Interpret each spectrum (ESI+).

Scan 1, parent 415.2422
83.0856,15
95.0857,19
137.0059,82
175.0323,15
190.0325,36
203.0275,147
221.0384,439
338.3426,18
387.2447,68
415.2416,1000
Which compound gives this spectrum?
Candidate ion formulas, none certain: C24H35N2O2S+ (score 0.22, explains 77%). It comes off at 5.9 min.

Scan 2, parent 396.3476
86.0966,102 <C5H12N+>
100.0758,1000 <C5H10NO+>
115.0756,203 <C6H11O2+>
132.1019,269 <C6H14NO2+>
396.3456,61 <C24H46NO3+ precursor>
Best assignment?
Tentatively the lipid FA 18:1 amide of leucine (C24H45NO3, [M+H]+). Confidence 0.60. It comes off at 5.8 min.

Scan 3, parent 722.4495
138.0917,87 <C8H12NO+>
180.1378,59 <C11H18NO+>
183.1503,64 <C10H19N2O+>
222.1859,776 <C14H24NO+>
229.1546,360 <C11H21N2O3+>
250.1807,163 <C15H24NO2+>
276.7886,44
277.9907,44
319.2383,1000 <C19H31N2O2+>
347.2350,74
466.3065,602 <C28H40N3O3+>
494.3009,360 <C29H40N3O4+>
676.4402,78
722.4496,526 <C40H60N5O7+ precursor>
Best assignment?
Tentative composition C40H60N5O7+. Confidence 0.51. It comes off at 4.7 min.

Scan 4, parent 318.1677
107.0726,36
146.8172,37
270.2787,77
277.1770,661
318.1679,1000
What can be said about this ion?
Ion formula C16H25NNaO4+; adduct and structure open. This ion alone may not settle the call. It comes off at 5.0 min.

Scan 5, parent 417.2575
120.0447,27 <C7H6NO+>
137.0056,65 <C7H5OS+>
175.0325,31 <C9H7N2S+>
190.0309,49
203.0274,128 <C10H7N2OS+>
221.0383,488
389.2632,72 <C23H37N2OS+ loss of CO>
417.2573,1000 <C24H37N2O2S+ precursor>
What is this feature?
Likely formula C24H36N2O2S ([M+H]+, ion C24H37N2O2S+). Confidence 0.87. It comes off at 6.1 min.

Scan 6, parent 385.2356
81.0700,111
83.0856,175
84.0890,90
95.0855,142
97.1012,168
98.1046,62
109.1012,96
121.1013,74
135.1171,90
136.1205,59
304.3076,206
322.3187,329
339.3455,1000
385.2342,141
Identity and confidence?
By mass alone: 135.1171 C10H15+, 121.1013 C9H13+, 109.1012 C8H13+, 97.1012 C7H13+, 95.0855 C7H11+, 83.0856 C6H11+, 81.0700 C6H9+. It comes off at 5.8 min.

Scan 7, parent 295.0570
88.0217,72 <C3H6NS+>
90.9768,46
114.0372,119 <C5H8NS+>
130.0322,874 <C5H8NOS+>
142.0323,566 <C6H8NOS+>
175.0867,67 <C10H11N2O+>
176.0200,411 <C6H10NOS2+>
190.0321,103 <C10H8NOS+>
249.0690,60 <C12H13N2O2S+ loss of CH2S>
263.2124,142
295.0567,1000 <C13H15N2O2S2+ precursor>
Annotation?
Likely formula C13H14N2O2S2 ([M+H]+, ion C13H15N2O2S2+). Confidence 0.89. It comes off at 4.3 min.
Structure candidates for C13H14N2O2S2 [M+H]+, most likely first: CN1C(=O)CSC1C1CSC(c2ccccc2O)=N1 (in silico): 0.19; not listed: 0.81

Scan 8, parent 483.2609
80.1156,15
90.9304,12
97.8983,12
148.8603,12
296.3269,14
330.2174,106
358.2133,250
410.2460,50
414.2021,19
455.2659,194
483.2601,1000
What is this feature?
Candidate ion formulas, none certain: C26H35N4O5+ (score 0.18, explains 74%). Mass differences fit CO to 455.2659. It comes off at 3.9 min.

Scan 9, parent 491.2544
135.0972,61
183.1175,417 <C14H15+>
190.1190,65
211.1120,1000 <C15H15O+>
247.0867,892 <C16H11N2O+>
265.9159,76
275.0821,150 <C17H11N2O2+>
291.0766,802 <C17H11N2O3+>
306.8456,64
350.0989,78
Which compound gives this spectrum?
Tentative composition C29H35N2O5+. Confidence 0.87. It comes off at 5.8 min.

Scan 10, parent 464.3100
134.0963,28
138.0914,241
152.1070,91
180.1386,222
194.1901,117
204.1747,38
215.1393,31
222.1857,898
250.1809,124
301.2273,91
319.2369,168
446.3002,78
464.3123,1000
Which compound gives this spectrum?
By mass alone: 152.1070 C9H14NO+, 138.0914 C8H12NO+. It comes off at 4.1 min.

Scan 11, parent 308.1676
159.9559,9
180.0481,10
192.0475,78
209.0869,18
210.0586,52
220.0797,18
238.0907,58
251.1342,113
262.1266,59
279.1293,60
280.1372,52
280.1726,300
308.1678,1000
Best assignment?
Candidate ion formulas, none certain: C17H26NO2S+ (score 0.85, explains 84%). Top candidate: [M+H]+ of C17H25NO2S. Assuming C17H26NO2S+: fragment formulas: 280.1726 C16H26NOS+, 280.1372 C15H22NO2S+, 262.1266 C15H20NOS+, 238.0907 C12H16NO2S+, 220.0797 C12H14NOS+, 210.0586 C10H12NO2S+, 192.0475 C10H10NOS+. Mass differences fit CO to 280.1726, C2H4 to 280.1372, C2H6O to 262.1266. It comes off at 5.2 min.

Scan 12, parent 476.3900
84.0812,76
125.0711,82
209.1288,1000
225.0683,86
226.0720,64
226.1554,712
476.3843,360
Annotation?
By mass alone: 125.0711 C6H9N2O+, 84.0812 C5H10N+. It comes off at 5.4 min.

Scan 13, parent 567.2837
137.9236,34
147.1209,27
247.0866,260 <C16H11N2O+>
248.9347,28
269.0691,126 <C16H10N2NaO+>
273.1221,25 <C13H18N2NaO3+>
291.0757,274 <C17H11N2O3+>
299.7080,28
313.0585,397 <C17H10N2NaO3+>
347.6908,27
351.9730,26
432.5309,26
567.2841,1000 <C33H40N2NaO5+ precursor>
What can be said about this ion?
Tentative composition C33H40N2NaO5+. This ion alone may not settle the call. Confidence 0.76. It comes off at 6.0 min.

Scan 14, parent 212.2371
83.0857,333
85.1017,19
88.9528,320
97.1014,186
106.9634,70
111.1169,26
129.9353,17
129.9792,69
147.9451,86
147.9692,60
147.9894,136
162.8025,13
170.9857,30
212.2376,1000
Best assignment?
Ion formula C14H30N+; adduct and structure open. It comes off at 4.8 min.

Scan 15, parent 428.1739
88.0397,344 <C3H6NO2+>
100.0395,79 <C4H6NO2+>
128.0340,447 <C5H6NO3+>
146.0449,1000 <C5H8NO4+>
178.0173,235 <C5H8NO4S+>
237.0582,542 <C12H13O3S+>
283.1370,214 <C15H23O3S+>
307.1359,332 <C17H23O3S+>
316.2439,55
322.9031,59
324.1618,271
382.1686,858 <C19H28NO5S+ loss of CH2O2>
393.3965,59
What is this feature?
Tentative composition C20H30NO7S+. Confidence 0.51. It comes off at 4.7 min.

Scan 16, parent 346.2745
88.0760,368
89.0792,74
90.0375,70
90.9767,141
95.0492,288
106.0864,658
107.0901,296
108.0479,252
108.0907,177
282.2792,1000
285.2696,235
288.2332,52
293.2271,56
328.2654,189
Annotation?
Ion formula C22H36NO2+; adduct and structure open. It comes off at 5.5 min.

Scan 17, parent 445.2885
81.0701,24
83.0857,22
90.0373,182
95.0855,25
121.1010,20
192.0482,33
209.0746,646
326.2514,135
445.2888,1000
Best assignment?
Candidate ion formulas, none certain: C26H41N2O2S+ (score 0.29, explains 100%). It comes off at 5.8 min.

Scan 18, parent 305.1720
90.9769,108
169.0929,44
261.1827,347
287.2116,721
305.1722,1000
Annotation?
Ion formula C16H26NaO4+; adduct and structure open. This ion alone may not settle the call. It comes off at 4.4 min.

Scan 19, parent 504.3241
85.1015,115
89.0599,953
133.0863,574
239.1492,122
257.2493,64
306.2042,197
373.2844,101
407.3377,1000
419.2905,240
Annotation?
By mass alone: 133.0863 C6H13O3+, 89.0599 C4H9O2+, 85.1015 C6H13+. It comes off at 5.2 min.

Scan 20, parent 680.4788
327.0787,112 <C18H16O4P+>
383.1418,382 <C22H24O4P+>
439.2036,593 <C26H32O4P+>
495.2664,1000 <C30H40O4P+>
551.3306,607 <C34H48O4P+>
607.3922,669 <C38H56O4P+ loss of C4H11N>
663.4566,478 <C42H64O4P+ loss of NH3>
Annotation?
[M+NH4]+ of C42H63O4P, probably Tris(2,4-di-tert-butylphenyl)phosphate, CC(C)(C)c1ccc(OP(=O)(Oc2ccc(C(C)(C)C)cc2C(C)(C)C)Oc2ccc(C(C)(C)C)cc2C(C)(C)C)c(C(C)(C)C)c1. Class: Organic phosphoric acids and derivatives. Confidence 0.84. It comes off at 5.5 min.
Structure candidates for C42H63O4P [M+NH4]+, most likely first: Tris(2,4-di-tert-butylphenyl)phosphate, CC(C)(C)c1ccc(OP(=O)(Oc2ccc(C(C)(C)C)cc2C(C)(C)C)Oc2ccc(C(C)(C)C)cc2C(C)(C)C)c(C(C)(C)C)c1: 0.84; not listed: 0.16

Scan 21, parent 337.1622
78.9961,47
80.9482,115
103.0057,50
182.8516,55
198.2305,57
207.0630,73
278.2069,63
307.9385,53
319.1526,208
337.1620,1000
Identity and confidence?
Tentative composition C16H26NaO6+. It comes off at 4.8 min.

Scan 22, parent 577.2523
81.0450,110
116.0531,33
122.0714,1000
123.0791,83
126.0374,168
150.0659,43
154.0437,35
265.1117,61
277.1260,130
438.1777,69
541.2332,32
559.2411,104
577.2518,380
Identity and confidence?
Mass differences fit H2O to 559.2411. By mass alone: 122.0714 C6H8N3+, 81.0450 C4H5N2+. It comes off at 4.6 min.

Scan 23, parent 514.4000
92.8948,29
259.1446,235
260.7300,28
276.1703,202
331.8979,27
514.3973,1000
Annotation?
Candidate ion formulas, none certain: C31H52N3O3+ (score 0.26, explains 65%). It comes off at 5.5 min.

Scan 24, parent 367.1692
87.0266,14 <C4H7S+>
186.0590,43 <C8H12NO2S+>
236.0739,10 <C12H14NO2S+>
278.1576,55 <C16H24NOS+ loss of C2H3NO3>
304.1355,29
306.1518,13 <C17H24NO2S+ loss of CH3NO2>
307.1464,8
321.1631,20 <C17H25N2O2S+ loss of CH2O2>
322.1477,49 <C17H24NO3S+ loss of CH3NO>
323.1794,204 <C17H27N2O2S+ loss of CO2>
324.1631,65 <C17H26NO3S+ loss of HNCO>
349.1589,38 <C18H25N2O3S+ loss of H2O>
350.1417,103 <C18H24NO4S+ loss of NH3>
367.1692,1000 <C18H27N2O4S+ precursor>
What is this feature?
Tentative composition C18H27N2O4S+. Confidence 0.77. It comes off at 4.2 min.

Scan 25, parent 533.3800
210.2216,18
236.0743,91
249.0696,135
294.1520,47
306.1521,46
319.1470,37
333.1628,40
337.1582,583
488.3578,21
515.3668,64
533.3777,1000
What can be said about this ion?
Candidate ion formulas, none certain: C39H49O+ (score 0.24, explains 54%). It comes off at 6.2 min.

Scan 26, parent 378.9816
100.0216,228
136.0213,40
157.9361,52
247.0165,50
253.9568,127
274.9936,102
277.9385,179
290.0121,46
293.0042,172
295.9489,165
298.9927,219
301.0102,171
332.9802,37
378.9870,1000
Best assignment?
Unassigned. It comes off at 3.8 min.

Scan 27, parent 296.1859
85.1013,124 <C6H13+>
113.0960,184 <C7H13O+>
124.0758,168 <C7H10NO+>
166.0860,82 <C9H12NO2+>
184.0974,53 <C9H14NO3+>
208.1326,162 <C12H18NO2+ loss of C4H8O2>
236.1648,1000 <C14H22NO2+ loss of C2H4O2>
296.1870,35 <C16H26NO4+ precursor>
Identity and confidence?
Likely formula C16H25NO4 ([M+H]+, ion C16H26NO4+). Confidence 0.90. It comes off at 5.0 min.

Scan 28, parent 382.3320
100.0759,1000 <C5H10NO+>
115.0756,190 <C6H11O2+>
118.0866,38
132.1021,198 <C6H14NO2+>
382.3331,102 <C23H44NO3+ precursor>
Best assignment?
Tentatively the lipid FA 18:1 amide of valine (C23H43NO3, [M+H]+). Confidence 0.58. It comes off at 5.7 min.

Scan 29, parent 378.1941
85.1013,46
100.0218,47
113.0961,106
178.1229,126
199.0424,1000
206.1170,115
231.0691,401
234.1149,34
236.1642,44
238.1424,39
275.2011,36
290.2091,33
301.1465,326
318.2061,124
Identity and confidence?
Candidate ion formulas, none certain: C20H29ClN3O2+ (score 0.23, explains 73%); C17H32NO6S+ (score 0.10, explains 74%). By mass alone: 113.0961 C7H13O+. It comes off at 5.1 min.

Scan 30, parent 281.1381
82.9453,57
83.0493,172 <C5H7O+>
85.0287,67 <C4H5O2+>
107.0854,447 <C8H11+>
111.0442,78 <C6H7O2+>
119.0858,43 <C9H11+>
123.1175,37
129.0550,71 <C6H9O3+>
135.0805,1000 <C9H11O+>
136.0753,47
217.9103,36
221.1732,678
267.1786,467
268.3279,36
Which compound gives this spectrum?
Tentative composition C15H21O5+. Confidence 0.84. It comes off at 4.8 min.

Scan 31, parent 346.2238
85.1015,145 <C6H13+>
90.9767,205
113.0965,65 <C7H13O+>
120.0816,47
153.0548,211 <C8H9O3+>
167.0706,292 <C9H11O3+>
171.8409,38
185.0812,1000 <C9H13O4+>
199.0970,711 <C10H15O4+>
219.1386,36
237.1494,52 <C14H21O3+>
264.1302,36
276.1240,44
295.3193,38
Best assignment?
Tentative composition C17H32NO6+. This ion alone may not settle the call. Confidence 0.65. It comes off at 5.2 min.

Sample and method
Listed for the study as a whole: Pseudomonas, Bacillus
MS platform: Q Exactive
Sample: medium: LB; time: 96 hours
Title: Pseud Bac timecourse
Accession: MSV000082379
